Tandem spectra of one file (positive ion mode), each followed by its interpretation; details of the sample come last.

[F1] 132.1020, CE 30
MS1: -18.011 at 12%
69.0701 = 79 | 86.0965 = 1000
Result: Likely formula C6H13NO2 ([M+H]+, ion C6H14NO2+). RT 7.0 min.
Chance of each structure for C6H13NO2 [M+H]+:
- Leucine, CC(C)CC(N)C(=O)O (36%)
- Isoleucine, CCC(C)C(N)C(=O)O (7%)
- something else (57%)
Assigned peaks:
- m/z 69.0701 C5H9+ (CH5NO2 lost)
- m/z 86.0965 C5H12N+ (CH2O2 lost)

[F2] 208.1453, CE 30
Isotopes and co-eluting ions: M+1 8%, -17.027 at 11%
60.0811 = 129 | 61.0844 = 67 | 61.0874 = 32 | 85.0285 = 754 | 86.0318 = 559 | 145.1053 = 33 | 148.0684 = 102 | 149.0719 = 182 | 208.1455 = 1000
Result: Neutral losses: C3H9N to 149.0719. Small ions: 60.0811 C3H10N+. RT 7.0 min.

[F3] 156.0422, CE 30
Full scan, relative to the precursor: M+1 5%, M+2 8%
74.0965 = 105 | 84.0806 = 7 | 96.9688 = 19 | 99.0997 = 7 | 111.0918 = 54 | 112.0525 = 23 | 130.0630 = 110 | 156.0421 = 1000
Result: Neutral losses: CO2 to 112.0525, C3H9N to 96.9688. RT 7.0 min.

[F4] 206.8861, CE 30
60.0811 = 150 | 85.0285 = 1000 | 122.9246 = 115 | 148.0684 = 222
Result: Likely inorganic or metal-containing ion. A better scan would help confirm this. The spectrum may be mixed. RT 7.0 min.

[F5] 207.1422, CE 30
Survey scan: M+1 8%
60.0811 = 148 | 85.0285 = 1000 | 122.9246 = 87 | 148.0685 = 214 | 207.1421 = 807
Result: Neutral losses: C3H9N to 148.0685. RT 7.0 min.

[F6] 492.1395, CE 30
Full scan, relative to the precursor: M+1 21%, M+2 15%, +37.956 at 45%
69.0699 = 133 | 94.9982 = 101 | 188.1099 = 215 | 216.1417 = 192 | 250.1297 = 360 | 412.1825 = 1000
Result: Likely formula C17H33NO9S3 ([M+H]+, ion C17H34NO9S3+). RT 7.1 min.
Assigned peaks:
- m/z 69.0699 C5H9+
- m/z 188.1099 C9H18NOS+
- m/z 216.1417 C11H22NOS+
- m/z 412.1825 C17H34NO6S2+ (SO3 lost)

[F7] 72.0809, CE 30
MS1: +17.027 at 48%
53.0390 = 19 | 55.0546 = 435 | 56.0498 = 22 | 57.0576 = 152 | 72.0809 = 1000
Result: The ion is C4H10N+. May be an in-source fragment. RT 7.1 min.
Assigned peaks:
- m/z 55.0546 C4H7+ (NH3 lost)
- m/z 56.0498 C3H6N+ (CH4 lost)
- m/z 72.0809 C4H10N+ precursor

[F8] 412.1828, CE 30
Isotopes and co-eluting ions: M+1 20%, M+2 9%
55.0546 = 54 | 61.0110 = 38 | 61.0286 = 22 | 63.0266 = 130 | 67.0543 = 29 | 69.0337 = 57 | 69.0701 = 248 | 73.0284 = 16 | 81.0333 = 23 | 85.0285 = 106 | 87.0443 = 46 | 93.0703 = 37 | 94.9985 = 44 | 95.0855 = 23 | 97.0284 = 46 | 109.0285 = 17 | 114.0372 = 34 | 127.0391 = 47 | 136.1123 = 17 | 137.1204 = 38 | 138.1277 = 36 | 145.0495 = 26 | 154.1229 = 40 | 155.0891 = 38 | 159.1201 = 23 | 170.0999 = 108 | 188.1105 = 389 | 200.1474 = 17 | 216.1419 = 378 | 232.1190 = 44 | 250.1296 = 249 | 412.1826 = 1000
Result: Likely formula C17H33NO6S2 ([M+H]+, ion C17H34NO6S2+). RT 7.1 min.
Chance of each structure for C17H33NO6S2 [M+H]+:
- CCSCCCCCCCCC(=NO)SC1OC(CO)C(O)C(O)C1O (in silico) (13%)
- something else (87%)
Assigned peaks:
- m/z 55.0546 C4H7+
- m/z 61.0110 C2H5S+
- m/z 61.0286 C2H5O2+
- m/z 63.0266 C2H7S+
- m/z 67.0543 C5H7+
- m/z 69.0337 C4H5O+
- m/z 69.0701 C5H9+
- m/z 73.0284 C3H5O2+
- m/z 81.0333 C5H5O+
- m/z 85.0285 C4H5O2+
- m/z 87.0443 C4H7O2+
- m/z 93.0703 C7H9+
- m/z 95.0855 C7H11+
- m/z 97.0284 C5H5O2+
- m/z 109.0285 C6H5O2+
- m/z 114.0372 C5H8NS+
- m/z 127.0391 C6H7O3+
- m/z 136.1123 C9H14N+
- m/z 138.1277 C9H16N+
- m/z 145.0495 C6H9O4+
- m/z 154.1229 C9H16NO+
- m/z 155.0891 C9H15S+
- m/z 159.1201 C9H19S+
- m/z 170.0999 C9H16NS+
- m/z 188.1105 C9H18NOS+
- m/z 200.1474 C11H22NS+
- m/z 216.1419 C11H22NOS+
- m/z 232.1190 C11H22NS2+
- m/z 250.1296 C11H24NOS2+
- m/z 412.1826 C17H34NO6S2+ precursor

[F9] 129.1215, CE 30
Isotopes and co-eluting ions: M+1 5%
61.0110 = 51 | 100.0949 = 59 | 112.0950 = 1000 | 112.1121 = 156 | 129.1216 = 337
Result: Neutral losses: NH3 to 112.0950. RT 7.1 min.

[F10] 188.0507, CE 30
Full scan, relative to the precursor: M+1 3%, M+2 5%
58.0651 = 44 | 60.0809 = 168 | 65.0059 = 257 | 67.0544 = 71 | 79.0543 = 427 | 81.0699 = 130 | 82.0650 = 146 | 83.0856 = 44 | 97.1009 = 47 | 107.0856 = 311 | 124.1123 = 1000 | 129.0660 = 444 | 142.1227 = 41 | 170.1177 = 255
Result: The ion is C6H15KNOS+. Another ion of the same compound would help confirm this. RT 7.0 min.

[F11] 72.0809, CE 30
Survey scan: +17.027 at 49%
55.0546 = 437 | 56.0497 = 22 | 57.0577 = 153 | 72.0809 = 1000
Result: The ion is C4H10N+. May be an in-source fragment. RT 7.1 min.
Assigned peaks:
- m/z 55.0546 C4H7+ (NH3 lost)
- m/z 56.0497 C3H6N+ (CH4 lost)
- m/z 72.0809 C4H10N+ precursor

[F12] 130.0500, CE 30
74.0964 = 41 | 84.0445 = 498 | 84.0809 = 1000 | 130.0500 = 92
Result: Likely formula C5H7NO3 ([M+H]+, ion C5H8NO3+). The spectrum may be mixed. RT 7.0 min.

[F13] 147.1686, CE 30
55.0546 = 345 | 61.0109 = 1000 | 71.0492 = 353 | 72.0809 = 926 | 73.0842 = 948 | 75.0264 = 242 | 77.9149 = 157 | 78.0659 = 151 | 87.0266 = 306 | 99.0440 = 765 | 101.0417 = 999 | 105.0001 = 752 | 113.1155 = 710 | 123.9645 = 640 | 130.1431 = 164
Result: The ion is C7H20N3+. The selected precursor is its M+1 isotope peak. The spectrum may be mixed. RT 7.0 min.

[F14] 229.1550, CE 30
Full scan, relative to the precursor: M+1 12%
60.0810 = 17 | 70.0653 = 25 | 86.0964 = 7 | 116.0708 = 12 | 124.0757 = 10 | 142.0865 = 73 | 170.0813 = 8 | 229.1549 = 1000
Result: Tentatively Tmap, CC(C(=O)N1CCCC1C(=O)[O-])[N+](C)(C)C (C11H21N2O3, [M]+). RT 7.1 min.
Chance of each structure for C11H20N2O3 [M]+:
- Tmap, CC(C(=O)N1CCCC1C(=O)[O-])[N+](C)(C)C (69%)
- something else (31%)
Assigned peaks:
- m/z 60.0810 C3H10N+
- m/z 70.0653 C4H8N+
- m/z 86.0964 C5H12N+
- m/z 116.0708 C5H10NO2+
- m/z 124.0757 C7H10NO+
- m/z 142.0865 C7H12NO2+ (C4H9NO lost)
- m/z 170.0813 C8H12NO3+ (C3H9N lost)
- m/z 229.1549 C11H21N2O3+ precursor

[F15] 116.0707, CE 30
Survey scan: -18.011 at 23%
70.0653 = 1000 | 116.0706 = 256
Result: Likely formula C5H9NO2 ([M+H]+, ion C5H10NO2+). A better scan would help confirm this. RT 7.0 min.
Chance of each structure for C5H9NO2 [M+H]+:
- Proline, O=C(O)C1CCCN1 (37%)
- something else (63%)
Assigned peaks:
- m/z 70.0653 C4H8N+ (CH2O2 lost)
- m/z 116.0706 C5H10NO2+ precursor

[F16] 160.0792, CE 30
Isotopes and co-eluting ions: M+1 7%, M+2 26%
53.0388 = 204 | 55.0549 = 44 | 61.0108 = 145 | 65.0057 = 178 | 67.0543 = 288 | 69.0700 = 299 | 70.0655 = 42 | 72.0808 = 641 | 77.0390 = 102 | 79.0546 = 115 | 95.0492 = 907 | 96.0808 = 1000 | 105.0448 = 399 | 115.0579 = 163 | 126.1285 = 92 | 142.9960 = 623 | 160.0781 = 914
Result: Tentatively 6-methylsulfinylhexanenitrile, C[S+]([O-])CCCCCC#N (C7H13NOS, [M+H]+). RT 7.2 min.
Chance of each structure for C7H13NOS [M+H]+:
- 6-methylsulfinylhexanenitrile, C[S+]([O-])CCCCCC#N (51%)
- 6-(methylthio)hexanenitrile oxide, CSCCCCCC#[N+][O-] (7%)
- something else (42%)
Assigned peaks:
- m/z 53.0388 C4H5+
- m/z 55.0549 C4H7+
- m/z 61.0108 C2H5S+ (C5H9NO lost)
- m/z 65.0057 CH5OS+ (C6H9N lost)
- m/z 67.0543 C5H7+ (C2H7NOS lost)
- m/z 69.0700 C5H9+ (C2H5NOS lost)
- m/z 70.0655 C4H8N+ (C3H6OS lost)
- m/z 72.0808 C4H10N+ (C3H4OS lost)
- m/z 77.0390 C6H5+ (CH9NOS lost)
- m/z 79.0546 C6H7+ (CH7NOS lost)
- m/z 95.0492 C6H7O+ (CH7NS lost)
- m/z 96.0808 C6H10N+ (CH4OS lost)
- m/z 115.0579 C6H11S+ (CH3NO lost)
- m/z 160.0781 C7H14NOS+ precursor

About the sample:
Organism or sample type: Arabidopsis thaliana
Mass spectrometer: Thermo Q Exactive HF hybrid Orbitrap
Method: HILIC amide, positive mode
Material: plant tissue
Dataset: Arabidopsis Nit1 knockout metabolomics
Accession: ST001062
